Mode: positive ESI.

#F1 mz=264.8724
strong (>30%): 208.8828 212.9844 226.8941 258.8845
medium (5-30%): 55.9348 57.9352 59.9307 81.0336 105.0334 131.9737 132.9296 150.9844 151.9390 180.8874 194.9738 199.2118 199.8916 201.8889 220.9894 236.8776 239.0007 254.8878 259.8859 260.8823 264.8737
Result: Likely inorganic or metal-containing ion. RT = 6.1 min

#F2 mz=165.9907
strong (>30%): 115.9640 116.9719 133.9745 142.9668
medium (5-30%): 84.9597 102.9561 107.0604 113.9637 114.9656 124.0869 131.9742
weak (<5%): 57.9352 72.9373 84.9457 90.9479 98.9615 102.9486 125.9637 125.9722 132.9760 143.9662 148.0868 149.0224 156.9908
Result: Likely inorganic or metal-containing ion. RT = 10.3 min

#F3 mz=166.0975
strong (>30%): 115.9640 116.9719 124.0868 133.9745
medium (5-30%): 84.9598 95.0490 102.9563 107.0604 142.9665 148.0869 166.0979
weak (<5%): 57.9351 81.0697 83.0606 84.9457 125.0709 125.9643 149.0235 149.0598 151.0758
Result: C8H12N3O+; most likely C8H11N3O as [M+H]+. No structure assigned. Much of the strong signal is not assigned to this ion. RT = 10.4 min

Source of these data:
MS platform: Q Exactive
Sample: run type: blank; method: C18 reversed-phase, positive mode, Q Exactive DDA
Dataset: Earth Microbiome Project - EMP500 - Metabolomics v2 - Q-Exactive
Tags: Earth Microbiome Project, Sequencing, Soil, Sediment, Animal, Water
